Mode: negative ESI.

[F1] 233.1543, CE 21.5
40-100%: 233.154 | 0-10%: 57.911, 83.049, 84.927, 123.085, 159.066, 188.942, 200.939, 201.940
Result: Reads as inorganic or metal-containing ion. A better scan would help confirm this. RT 1219 s.

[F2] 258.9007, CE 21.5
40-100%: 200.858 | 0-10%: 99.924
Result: Reads as inorganic or metal-containing ion. A better scan would help confirm this. RT 1220 s.

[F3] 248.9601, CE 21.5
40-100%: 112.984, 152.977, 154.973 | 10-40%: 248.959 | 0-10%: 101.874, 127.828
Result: Reads as inorganic or metal-containing ion. RT 1222 s.

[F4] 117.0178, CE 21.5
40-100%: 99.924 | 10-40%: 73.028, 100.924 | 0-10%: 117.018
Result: Reads as inorganic or metal-containing ion. The spectrum may be mixed. RT 1218 s.

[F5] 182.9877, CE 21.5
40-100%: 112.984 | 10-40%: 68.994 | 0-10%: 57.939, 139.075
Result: Reads as inorganic or metal-containing ion. A better scan would help confirm this. RT 1220 s.

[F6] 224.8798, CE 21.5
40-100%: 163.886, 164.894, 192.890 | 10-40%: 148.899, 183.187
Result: Reads as inorganic or metal-containing ion. RT 1223 s.

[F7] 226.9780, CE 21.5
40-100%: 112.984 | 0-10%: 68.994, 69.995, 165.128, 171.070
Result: Reads as inorganic or metal-containing ion. A better scan would help confirm this. RT 1218 s.

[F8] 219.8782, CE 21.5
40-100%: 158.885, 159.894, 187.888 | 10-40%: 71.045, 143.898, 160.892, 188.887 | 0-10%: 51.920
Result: Reads as inorganic or metal-containing ion. RT 1222 s.

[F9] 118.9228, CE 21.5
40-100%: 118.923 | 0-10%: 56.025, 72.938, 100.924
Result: Reads as inorganic or metal-containing ion. A better scan would help confirm this. The spectrum may be mixed. RT 1221 s.

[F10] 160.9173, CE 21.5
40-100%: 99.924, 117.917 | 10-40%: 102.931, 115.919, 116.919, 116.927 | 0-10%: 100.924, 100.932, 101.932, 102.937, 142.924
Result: Reads as inorganic or metal-containing ion. The spectrum may be mixed. RT 1223 s.

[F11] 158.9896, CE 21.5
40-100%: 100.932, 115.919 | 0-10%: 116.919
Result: Reads as inorganic or metal-containing ion. The spectrum may be mixed. RT 1218 s.

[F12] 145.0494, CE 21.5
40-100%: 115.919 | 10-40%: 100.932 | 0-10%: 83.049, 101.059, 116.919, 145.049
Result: Reads as inorganic or metal-containing ion. The spectrum may be mixed. RT 1222 s.

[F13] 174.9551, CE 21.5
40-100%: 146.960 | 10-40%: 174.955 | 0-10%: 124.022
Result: Reads as inorganic or metal-containing ion. A better scan would help confirm this. RT 1218 s.

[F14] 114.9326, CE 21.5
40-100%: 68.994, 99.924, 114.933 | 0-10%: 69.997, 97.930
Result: Reads as inorganic or metal-containing ion. A better scan would help confirm this. The spectrum may be mixed. RT 1222 s.

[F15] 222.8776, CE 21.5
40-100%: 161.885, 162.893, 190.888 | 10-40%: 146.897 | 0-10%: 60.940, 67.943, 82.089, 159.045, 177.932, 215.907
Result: Reads as inorganic or metal-containing ion. RT 1219 s.

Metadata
Species: Solanum lycopersicum
Mass spectrometer: Thermo Q Exactive Plus Orbitrap
Preparation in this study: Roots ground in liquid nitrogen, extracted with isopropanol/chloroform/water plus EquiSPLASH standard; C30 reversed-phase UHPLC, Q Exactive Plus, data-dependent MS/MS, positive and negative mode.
This injection: material: roots; extract: isopropanol/chloroform/methanol lipid extraction; method: C30 reversed phase, negative mode; strain: Moneymaker; treatment: hypoxia (48 h waterlogging)
Title: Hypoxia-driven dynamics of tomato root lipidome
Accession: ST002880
